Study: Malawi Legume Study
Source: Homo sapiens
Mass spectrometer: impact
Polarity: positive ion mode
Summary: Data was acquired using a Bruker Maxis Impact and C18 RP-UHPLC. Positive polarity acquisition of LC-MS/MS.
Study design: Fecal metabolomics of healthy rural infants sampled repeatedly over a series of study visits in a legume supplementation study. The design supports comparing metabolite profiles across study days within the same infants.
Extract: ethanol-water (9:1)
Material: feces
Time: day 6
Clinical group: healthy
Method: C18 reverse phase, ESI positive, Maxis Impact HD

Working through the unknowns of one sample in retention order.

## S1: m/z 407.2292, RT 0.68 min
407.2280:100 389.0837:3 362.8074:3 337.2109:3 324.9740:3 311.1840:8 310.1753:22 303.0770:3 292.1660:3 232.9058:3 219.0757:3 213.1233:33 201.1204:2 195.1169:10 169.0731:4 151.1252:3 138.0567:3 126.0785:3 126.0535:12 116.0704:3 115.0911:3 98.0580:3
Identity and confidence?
Likely formula C20H30N4O5 ([M+H]+, ion C20H31N4O5+). (p = 0.74).
Chance of each structure for C20H30N4O5 [M+H]+: O=C(OC(=O)C1CCCN1C(=O)C1CCCN1)C1CCCN1C(=O)C1CCCN1 (0.18); O=C(O)C1CCCN1C(=O)C1CCCN1C(=O)C1CCCN1C(=O)C1CCCN1 (in silico) (0.11); CC(O)C1C(=O)N2CCCC2C(=O)N2CCCC2C(=O)NC2(C(C)C)CN1C2=O (0.08); not listed (0.63)

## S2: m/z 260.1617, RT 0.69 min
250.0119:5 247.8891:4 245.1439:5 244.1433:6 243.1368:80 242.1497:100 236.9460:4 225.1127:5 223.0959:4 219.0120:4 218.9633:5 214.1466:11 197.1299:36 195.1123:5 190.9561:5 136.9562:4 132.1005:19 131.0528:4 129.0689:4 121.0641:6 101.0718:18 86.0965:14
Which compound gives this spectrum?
Neutral losses: H2O to 242.1497. Likely formula C11H21N3O4 ([M+H]+, ion C11H22N3O4+). This scan alone may not settle the call. (p = 0.72).
Chance of each structure for C11H18N2O4 [M+NH4]+: Pyroglutamylleucine, CC(C)CC(NC(=O)C1CCC(=O)N1)C(=O)O (0.18); not listed (0.82)

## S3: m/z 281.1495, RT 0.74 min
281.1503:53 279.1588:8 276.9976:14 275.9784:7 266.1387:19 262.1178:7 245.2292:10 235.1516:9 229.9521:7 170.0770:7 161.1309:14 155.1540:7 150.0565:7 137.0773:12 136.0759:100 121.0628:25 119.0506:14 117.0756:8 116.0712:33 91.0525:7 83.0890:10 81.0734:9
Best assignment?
Main product ions: 136.0759 C8H10NO+, 116.0712 C5H10NO2+. Likely formula C14H20N2O4 ([M+H]+, ion C14H21N2O4+). (p = 0.88)

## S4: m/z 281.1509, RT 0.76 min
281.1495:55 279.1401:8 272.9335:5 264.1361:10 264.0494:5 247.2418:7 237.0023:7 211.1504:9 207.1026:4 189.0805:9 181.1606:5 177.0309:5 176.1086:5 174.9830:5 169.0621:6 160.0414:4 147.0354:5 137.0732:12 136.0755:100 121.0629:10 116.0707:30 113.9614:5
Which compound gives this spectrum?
Fragments: 207.1026 C12H15O3+, 136.0755 C8H10NO+, 116.0707 C5H10NO2+. Ion formula probably C14H21N2O4+. (p = 0.68)

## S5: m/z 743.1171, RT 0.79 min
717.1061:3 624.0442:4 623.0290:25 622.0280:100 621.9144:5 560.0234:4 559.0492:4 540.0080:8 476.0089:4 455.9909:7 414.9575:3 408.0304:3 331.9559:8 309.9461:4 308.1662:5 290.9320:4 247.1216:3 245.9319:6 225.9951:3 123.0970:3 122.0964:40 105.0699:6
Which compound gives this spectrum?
Fragments with one fitting formula: 122.0964 C8H12N+, 105.0699 C8H9+.

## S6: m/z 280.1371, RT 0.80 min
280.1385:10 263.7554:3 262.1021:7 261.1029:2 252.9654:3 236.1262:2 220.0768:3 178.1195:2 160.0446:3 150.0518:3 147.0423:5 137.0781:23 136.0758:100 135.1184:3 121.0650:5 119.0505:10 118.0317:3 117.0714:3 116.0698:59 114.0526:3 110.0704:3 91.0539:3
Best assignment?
Fragments with one fitting formula: 116.0698 C5H10NO2+. Tentative formulas, best first: C15H22NO2S+, score 0.28; C11H22NO7+, score 0.10.

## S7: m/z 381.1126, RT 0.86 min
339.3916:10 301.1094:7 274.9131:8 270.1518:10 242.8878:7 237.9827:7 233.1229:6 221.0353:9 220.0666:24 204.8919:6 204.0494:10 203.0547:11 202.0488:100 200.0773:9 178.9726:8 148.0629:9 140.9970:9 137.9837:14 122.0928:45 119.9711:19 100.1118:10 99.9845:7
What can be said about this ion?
Fragments: 204.0494 C7H10NO6+, 202.0488 C11H8NO3+, 100.1118 C6H14N+. Ion formula probably C17H21N2O6S+. (p = 0.58)

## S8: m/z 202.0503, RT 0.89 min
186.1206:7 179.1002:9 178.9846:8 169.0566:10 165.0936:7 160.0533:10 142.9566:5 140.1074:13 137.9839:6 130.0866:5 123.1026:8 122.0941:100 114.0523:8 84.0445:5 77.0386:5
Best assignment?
Neutral losses: SO3 to 122.0941. Tentatively Cyclamate, O=S(=O)(O)NC1CCCCC1 (C6H13NO3S, [M+Na]+). (p = 0.67).
Chance of each structure for C6H13NO3S [M+Na]+: Cyclamate, O=S(=O)(O)NC1CCCCC1 (0.67); not listed (0.33)

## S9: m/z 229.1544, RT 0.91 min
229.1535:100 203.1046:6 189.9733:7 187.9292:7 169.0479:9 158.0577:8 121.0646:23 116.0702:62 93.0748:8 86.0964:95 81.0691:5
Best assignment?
Likely formula C11H20N2O3 ([M+H]+, ion C11H21N2O3+). (p = 0.71).
Chance of each structure for C11H20N2O3 [M+H]+: Leucylproline, CC(C)CC(N)C(=O)N1CCCC1C(=O)O (0.23); H-Ile-Pro-OH, CCC(C)C(N)C(=O)N1CCCC1C(=O)O (0.14); not listed (0.63)

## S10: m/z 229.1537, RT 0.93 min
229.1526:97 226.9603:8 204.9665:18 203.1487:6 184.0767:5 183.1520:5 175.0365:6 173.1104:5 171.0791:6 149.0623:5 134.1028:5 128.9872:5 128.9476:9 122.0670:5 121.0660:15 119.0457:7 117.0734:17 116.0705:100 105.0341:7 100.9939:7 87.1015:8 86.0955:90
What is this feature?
Likely formula C11H20N2O3 ([M+H]+, ion C11H21N2O3+). This scan alone may not settle the call. (p = 0.84).
Chance of each structure for C11H20N2O3 [M+H]+: H-Ile-Pro-OH, CCC(C)C(N)C(=O)N1CCCC1C(=O)O (0.08); Leucylproline, CC(C)CC(N)C(=O)N1CCCC1C(=O)O (0.07); not listed (0.85)

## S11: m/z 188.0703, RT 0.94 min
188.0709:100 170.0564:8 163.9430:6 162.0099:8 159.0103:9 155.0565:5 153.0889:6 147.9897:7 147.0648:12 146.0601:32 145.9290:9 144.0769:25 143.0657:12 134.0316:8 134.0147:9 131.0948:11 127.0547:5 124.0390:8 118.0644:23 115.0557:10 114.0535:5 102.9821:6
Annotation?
Neutral losses: C2H2O to 146.0601. The ion is C11H10NO2+.

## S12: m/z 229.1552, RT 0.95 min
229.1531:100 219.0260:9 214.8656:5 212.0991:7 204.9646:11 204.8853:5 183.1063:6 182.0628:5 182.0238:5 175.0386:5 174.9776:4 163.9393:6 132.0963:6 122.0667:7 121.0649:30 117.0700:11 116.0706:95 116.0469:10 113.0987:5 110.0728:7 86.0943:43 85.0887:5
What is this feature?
Likely formula C11H20N2O3 ([M+H]+, ion C11H21N2O3+). Likely class: Carboxylic acids and derivatives. (p = 0.85).
Chance of each structure for C11H20N2O3 [M+H]+: H-Ile-Pro-OH, CCC(C)C(N)C(=O)N1CCCC1C(=O)O (0.13); Leucylproline, CC(C)CC(N)C(=O)N1CCCC1C(=O)O (0.10); not listed (0.77)

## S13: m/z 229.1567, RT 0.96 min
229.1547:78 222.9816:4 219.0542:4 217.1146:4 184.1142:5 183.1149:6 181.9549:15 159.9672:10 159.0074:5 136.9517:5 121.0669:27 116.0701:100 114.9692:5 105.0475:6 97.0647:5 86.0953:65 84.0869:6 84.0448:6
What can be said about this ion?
Likely formula C11H20N2O3 ([M+H]+, ion C11H21N2O3+). Likely class: Carboxylic acids and derivatives. This scan alone may not settle the call. (p = 0.81).
Chance of each structure for C11H20N2O3 [M+H]+: H-Ile-Pro-OH, CCC(C)C(N)C(=O)N1CCCC1C(=O)O (0.12); Leucylproline, CC(C)CC(N)C(=O)N1CCCC1C(=O)O (0.07); not listed (0.81)

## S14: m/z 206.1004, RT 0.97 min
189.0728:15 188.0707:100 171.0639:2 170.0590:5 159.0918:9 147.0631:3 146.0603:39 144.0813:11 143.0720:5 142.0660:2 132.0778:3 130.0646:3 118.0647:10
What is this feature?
Fragments with one fitting formula: 144.0813 C10H10N+, 118.0647 C8H8N+.

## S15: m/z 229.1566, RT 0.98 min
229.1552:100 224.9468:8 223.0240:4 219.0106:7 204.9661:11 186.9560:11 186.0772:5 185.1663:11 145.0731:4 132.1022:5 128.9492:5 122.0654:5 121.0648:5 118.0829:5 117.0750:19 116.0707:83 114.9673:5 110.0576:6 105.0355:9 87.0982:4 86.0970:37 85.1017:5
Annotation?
Neutral losses: CO2 to 185.1663. Likely formula C11H20N2O3 ([M+H]+, ion C11H21N2O3+). This scan alone may not settle the call. (p = 0.89).
Chance of each structure for C11H20N2O3 [M+H]+: H-Ile-Pro-OH, CCC(C)C(N)C(=O)N1CCCC1C(=O)O (0.16); Leucylproline, CC(C)CC(N)C(=O)N1CCCC1C(=O)O (0.11); not listed (0.73)
